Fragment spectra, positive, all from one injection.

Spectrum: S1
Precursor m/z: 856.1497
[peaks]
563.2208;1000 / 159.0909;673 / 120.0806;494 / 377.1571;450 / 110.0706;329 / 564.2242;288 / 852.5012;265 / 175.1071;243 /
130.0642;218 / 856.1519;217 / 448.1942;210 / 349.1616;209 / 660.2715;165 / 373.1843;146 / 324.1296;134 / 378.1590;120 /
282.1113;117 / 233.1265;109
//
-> Fragments with one fitting formula: 159.0909 C10H11N2+, 130.0642 C9H8N+, 120.0806 C8H10N+, 110.0706 C5H8N3+. Possible markers: 159.0909 (tryptophan immonium), 130.0642 (indole methylene), 120.0806 (phenylalanine immonium). No formula scored well. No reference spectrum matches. Observed at 225 s.

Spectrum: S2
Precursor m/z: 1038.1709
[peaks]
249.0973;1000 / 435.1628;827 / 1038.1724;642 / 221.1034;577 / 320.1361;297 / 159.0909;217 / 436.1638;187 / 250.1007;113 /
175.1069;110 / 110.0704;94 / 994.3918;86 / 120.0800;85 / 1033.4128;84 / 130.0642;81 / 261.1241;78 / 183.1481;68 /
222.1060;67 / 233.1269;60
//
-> Fragments with one fitting formula: 159.0909 C10H11N2+, 130.0642 C9H8N+, 120.0800 C8H10N+, 110.0704 C5H8N3+. Possible markers: 159.0909 (tryptophan immonium). No formula scored well. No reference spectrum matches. Observed at 227 s.

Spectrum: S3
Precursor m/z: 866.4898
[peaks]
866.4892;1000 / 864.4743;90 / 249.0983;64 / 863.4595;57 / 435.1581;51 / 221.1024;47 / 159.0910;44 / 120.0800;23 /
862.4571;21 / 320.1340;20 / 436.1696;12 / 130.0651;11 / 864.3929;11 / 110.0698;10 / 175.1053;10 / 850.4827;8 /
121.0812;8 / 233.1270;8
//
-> Fragments with one fitting formula: 159.0910 C10H11N2+, 130.0651 C9H8N+, 120.0800 C8H10N+. Possible markers: 159.0910 (tryptophan immonium), 120.0800 (phenylalanine immonium). No formula scored well. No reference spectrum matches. Observed at 228 s.

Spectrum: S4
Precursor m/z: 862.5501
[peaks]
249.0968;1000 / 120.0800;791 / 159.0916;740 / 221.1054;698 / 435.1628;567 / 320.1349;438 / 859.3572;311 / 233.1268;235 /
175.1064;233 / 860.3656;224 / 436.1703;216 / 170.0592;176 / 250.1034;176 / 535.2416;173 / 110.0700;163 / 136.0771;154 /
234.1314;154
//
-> Fragments with one fitting formula: 120.0800 C8H10N+, 110.0700 C5H8N3+. Possible markers: 120.0800 (phenylalanine immonium), 110.0700 (histidine immonium). No formula scored well. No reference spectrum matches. Observed at 228 s.

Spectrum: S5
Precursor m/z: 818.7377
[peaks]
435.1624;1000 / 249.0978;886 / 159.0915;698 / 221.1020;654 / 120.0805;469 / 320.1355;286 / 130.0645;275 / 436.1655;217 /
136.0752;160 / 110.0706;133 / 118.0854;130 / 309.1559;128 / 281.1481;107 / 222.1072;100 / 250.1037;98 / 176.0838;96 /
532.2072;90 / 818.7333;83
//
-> Fragments with one fitting formula: 159.0915 C10H11N2+, 130.0645 C9H8N+, 120.0805 C8H10N+, 118.0854 C5H12NO2+, 110.0706 C5H8N3+. Possible markers: 159.0915 (tryptophan immonium), 130.0645 (indole methylene), 120.0805 (phenylalanine immonium). No formula scored well. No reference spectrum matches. Observed at 234 s.

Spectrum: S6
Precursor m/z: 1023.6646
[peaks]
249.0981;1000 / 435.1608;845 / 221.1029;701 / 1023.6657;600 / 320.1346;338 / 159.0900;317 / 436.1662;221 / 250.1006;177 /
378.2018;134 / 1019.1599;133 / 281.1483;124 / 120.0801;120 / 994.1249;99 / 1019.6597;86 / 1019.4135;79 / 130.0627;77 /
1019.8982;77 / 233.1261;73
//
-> Fragments with one fitting formula: 120.0801 C8H10N+. No formula scored well. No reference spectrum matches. Observed at 235 s.

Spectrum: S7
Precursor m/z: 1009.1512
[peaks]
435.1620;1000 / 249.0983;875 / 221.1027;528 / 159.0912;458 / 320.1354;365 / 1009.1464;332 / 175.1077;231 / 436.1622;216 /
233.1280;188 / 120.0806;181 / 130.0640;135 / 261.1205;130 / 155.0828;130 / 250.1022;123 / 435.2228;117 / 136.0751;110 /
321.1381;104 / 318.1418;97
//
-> Fragments with one fitting formula: 159.0912 C10H11N2+, 130.0640 C9H8N+, 120.0806 C8H10N+. Possible markers: 159.0912 (tryptophan immonium), 120.0806 (phenylalanine immonium). No formula scored well. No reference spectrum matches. Observed at 240 s.

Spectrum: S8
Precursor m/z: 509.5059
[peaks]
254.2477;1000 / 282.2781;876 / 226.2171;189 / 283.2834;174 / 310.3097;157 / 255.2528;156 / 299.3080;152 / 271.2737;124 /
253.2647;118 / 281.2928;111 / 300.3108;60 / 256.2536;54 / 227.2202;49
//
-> [M+H]+ of C32H64N2O2; a weak lead is N-[2-(tetradecanoylamino)ethyl]hexadecanamide, CCCCCCCCCCCCCCCC(=O)NCCNC(=O)CCCCCCCCCCCCC or something close to it. (p = 0.50). Observed at 640 s.
Chance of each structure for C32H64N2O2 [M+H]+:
50% N-[2-(tetradecanoylamino)ethyl]hexadecanamide, CCCCCCCCCCCCCCCC(=O)NCCNC(=O)CCCCCCCCCCCCC
50% not listed
Assigned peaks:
310.3097 C20H40NO+
282.2781 C18H36NO+
281.2928 C18H37N2+
271.2737 C16H35N2O+
254.2477 C16H32NO+

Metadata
Organism: Solanum tuberosum
MS platform: maXis
Preparation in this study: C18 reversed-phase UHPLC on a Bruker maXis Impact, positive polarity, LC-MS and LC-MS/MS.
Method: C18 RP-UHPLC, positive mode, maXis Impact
Project: Food potato 2018
